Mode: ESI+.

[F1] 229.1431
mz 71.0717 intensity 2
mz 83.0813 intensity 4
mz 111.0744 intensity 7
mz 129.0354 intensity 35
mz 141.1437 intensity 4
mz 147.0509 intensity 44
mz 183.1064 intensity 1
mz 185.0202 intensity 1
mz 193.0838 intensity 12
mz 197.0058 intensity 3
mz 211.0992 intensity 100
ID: Tentative composition C12H21O4+. This scan alone may not settle the call. Much of the strong signal is not assigned to this ion. tR 0.7 min.

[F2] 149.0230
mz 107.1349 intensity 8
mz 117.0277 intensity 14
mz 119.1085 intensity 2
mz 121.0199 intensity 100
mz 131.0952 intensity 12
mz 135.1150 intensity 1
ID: Tentative composition C8H5O3+. This scan alone may not settle the call. Much of the strong signal is not assigned to this ion. tR 0.5 min.

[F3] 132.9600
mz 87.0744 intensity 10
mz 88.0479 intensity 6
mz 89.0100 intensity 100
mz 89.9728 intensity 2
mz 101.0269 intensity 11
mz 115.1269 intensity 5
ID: Reads as inorganic or metal-containing ion. This scan alone may not settle the call. Estimated probability 0.78. tR 0.5 min.

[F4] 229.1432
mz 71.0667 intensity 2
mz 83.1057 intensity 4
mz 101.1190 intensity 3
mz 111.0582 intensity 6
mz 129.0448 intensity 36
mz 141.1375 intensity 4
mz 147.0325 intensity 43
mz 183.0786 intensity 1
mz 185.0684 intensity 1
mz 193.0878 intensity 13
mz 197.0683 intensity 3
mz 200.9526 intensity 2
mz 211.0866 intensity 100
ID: Tentative composition C12H21O4+. This scan alone may not settle the call. Much of the strong signal is not assigned to this ion. tR 0.7 min.

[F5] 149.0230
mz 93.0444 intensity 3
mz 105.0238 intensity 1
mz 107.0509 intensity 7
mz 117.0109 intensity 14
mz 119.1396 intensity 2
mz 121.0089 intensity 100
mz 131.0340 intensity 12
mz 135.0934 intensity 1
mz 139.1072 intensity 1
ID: Tentative composition C8H5O3+. This scan alone may not settle the call. Much of the strong signal is not assigned to this ion. tR 0.5 min.

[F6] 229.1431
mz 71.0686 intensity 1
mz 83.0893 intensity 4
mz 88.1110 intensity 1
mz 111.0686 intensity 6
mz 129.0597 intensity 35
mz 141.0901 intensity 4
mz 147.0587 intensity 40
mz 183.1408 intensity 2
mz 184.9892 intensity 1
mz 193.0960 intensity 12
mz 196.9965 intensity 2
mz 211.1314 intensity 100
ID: Ion C12H21O4+, likely [M+H]+ of C12H20O4; structure open. This scan alone may not settle the call. Estimated probability 0.70. tR 0.6 min.
Peak assignments: m/z 211.1314 C12H19O3+ (H2O lost)

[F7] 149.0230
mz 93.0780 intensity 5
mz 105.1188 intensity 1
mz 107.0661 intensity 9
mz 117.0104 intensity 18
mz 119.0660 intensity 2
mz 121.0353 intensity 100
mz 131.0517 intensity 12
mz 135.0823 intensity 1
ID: Tentative composition C8H5O3+. This scan alone may not settle the call. Much of the strong signal is not assigned to this ion. tR 0.5 min.

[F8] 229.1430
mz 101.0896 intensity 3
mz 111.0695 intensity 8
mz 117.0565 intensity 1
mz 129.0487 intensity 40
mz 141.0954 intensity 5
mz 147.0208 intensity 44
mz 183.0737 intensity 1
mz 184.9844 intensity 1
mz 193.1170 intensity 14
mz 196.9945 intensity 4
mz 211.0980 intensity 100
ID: Tentative composition C12H21O4+. This scan alone may not settle the call. Much of the strong signal is not assigned to this ion. tR 0.5 min.

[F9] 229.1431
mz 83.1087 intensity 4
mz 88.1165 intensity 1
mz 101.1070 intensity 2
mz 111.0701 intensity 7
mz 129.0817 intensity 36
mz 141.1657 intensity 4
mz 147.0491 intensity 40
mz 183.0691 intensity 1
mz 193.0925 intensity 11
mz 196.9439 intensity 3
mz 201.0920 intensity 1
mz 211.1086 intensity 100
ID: Tentative composition C12H21O4+. This scan alone may not settle the call. Much of the strong signal is not assigned to this ion. tR 0.5 min.

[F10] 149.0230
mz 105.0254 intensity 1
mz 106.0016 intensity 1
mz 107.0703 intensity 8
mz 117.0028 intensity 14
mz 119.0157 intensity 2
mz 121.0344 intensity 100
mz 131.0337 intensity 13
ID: Tentative composition C8H5O3+. This scan alone may not settle the call. Much of the strong signal is not assigned to this ion. tR 0.5 min.

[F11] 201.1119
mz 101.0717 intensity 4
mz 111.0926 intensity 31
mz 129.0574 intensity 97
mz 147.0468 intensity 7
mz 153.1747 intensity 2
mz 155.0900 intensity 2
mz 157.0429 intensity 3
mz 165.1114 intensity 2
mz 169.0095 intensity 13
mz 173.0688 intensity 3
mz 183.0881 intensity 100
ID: Tentative composition C10H17O4+. This scan alone may not settle the call. Much of the strong signal is not assigned to this ion. tR 0.6 min.

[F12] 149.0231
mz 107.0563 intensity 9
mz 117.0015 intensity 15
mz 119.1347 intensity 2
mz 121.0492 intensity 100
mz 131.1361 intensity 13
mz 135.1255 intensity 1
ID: Tentative composition C8H5O3+. This scan alone may not settle the call. Much of the strong signal is not assigned to this ion. tR 0.6 min.

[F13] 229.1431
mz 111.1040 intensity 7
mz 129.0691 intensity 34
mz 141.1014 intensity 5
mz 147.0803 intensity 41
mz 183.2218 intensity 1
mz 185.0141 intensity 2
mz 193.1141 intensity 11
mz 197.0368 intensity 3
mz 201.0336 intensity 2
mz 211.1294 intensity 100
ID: Tentative composition C12H21O4+. tR 0.6 min.

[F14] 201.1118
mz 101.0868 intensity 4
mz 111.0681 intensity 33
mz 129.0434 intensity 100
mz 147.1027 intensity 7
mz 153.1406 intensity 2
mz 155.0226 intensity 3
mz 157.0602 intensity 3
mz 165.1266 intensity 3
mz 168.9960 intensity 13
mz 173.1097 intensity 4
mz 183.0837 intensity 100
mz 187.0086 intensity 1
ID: Tentative composition C10H17O4+. This scan alone may not settle the call. Much of the strong signal is not assigned to this ion. tR 0.6 min.

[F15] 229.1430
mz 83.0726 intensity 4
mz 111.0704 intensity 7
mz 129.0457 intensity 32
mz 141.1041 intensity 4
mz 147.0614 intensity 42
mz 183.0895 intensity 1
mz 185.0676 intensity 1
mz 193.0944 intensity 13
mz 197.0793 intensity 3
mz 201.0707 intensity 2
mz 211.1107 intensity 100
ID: The ion is C12H21O4+. This scan alone may not settle the call. Much of the strong signal is not assigned to this ion. tR 0.6 min.

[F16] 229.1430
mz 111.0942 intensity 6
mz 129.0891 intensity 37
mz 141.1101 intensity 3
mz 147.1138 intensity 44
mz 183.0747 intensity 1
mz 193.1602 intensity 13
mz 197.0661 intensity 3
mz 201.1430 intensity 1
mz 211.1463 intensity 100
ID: Tentative composition C12H21O4+. This scan alone may not settle the call. Much of the strong signal is not assigned to this ion. tR 0.5 min.

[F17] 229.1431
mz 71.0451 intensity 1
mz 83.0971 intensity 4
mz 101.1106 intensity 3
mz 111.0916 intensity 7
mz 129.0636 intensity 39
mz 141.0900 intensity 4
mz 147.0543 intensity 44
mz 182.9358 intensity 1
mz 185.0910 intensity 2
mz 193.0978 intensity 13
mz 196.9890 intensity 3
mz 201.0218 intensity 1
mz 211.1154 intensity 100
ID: Tentative composition C12H21O4+. This scan alone may not settle the call. Much of the strong signal is not assigned to this ion. tR 0.5 min.

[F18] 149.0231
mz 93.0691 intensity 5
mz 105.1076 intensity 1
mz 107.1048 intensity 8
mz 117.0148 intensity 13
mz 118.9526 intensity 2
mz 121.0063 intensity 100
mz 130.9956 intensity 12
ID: Tentative composition C8H5O3+. This scan alone may not settle the call. Much of the strong signal is not assigned to this ion. tR 0.7 min.

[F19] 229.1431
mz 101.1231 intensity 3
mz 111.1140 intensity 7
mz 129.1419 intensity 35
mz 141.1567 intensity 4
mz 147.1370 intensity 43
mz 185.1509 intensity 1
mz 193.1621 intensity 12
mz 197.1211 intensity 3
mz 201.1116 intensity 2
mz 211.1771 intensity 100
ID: Tentative composition C12H21O4+. This scan alone may not settle the call. Much of the strong signal is not assigned to this ion. tR 0.6 min.

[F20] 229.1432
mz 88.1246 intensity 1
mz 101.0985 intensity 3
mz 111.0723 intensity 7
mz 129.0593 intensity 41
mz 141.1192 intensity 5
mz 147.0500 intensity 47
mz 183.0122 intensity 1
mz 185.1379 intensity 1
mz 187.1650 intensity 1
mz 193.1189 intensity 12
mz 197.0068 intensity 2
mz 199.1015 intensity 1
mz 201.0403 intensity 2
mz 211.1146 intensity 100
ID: Tentative composition C12H21O4+. This scan alone may not settle the call. Much of the strong signal is not assigned to this ion. tR 0.6 min.

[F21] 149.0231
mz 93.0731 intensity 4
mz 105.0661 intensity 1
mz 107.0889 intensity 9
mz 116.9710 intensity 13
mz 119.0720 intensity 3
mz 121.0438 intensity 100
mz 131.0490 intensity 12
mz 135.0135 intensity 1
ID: Tentative composition C8H5O3+. This scan alone may not settle the call. Much of the strong signal is not assigned to this ion. tR 0.6 min.

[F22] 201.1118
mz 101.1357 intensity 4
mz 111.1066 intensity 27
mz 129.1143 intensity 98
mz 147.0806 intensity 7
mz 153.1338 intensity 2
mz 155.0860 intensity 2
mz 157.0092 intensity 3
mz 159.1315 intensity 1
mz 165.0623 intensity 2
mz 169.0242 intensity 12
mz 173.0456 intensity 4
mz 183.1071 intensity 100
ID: Tentative composition C10H17O4+. This scan alone may not settle the call. Much of the strong signal is not assigned to this ion. tR 0.7 min.

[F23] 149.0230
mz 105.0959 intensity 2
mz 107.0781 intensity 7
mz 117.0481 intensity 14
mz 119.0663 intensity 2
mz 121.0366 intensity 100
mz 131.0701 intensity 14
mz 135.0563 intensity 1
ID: Tentative composition C8H5O3+. This scan alone may not settle the call. Much of the strong signal is not assigned to this ion. tR 0.6 min.

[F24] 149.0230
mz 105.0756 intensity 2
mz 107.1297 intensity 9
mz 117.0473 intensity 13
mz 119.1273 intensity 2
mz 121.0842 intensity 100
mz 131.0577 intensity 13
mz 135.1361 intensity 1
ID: Tentative composition C8H5O3+. This scan alone may not settle the call. Much of the strong signal is not assigned to this ion. tR 0.6 min.

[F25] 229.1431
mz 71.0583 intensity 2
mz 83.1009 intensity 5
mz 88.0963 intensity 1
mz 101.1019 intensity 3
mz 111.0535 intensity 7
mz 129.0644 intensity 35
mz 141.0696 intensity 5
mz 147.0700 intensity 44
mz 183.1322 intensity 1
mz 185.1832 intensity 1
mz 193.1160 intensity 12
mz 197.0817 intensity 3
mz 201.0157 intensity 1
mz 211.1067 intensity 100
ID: Tentative composition C12H21O4+. This scan alone may not settle the call. Much of the strong signal is not assigned to this ion. tR 0.5 min.

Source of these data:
Species: Homo sapiens
MS platform: LTQ Orbitrap Velos (Thermo Scientific)
Preparation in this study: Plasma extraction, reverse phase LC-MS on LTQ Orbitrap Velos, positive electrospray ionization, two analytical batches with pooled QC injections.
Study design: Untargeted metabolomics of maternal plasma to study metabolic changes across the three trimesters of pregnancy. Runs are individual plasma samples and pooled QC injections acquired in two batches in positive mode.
Material: maternal plasma
Dataset: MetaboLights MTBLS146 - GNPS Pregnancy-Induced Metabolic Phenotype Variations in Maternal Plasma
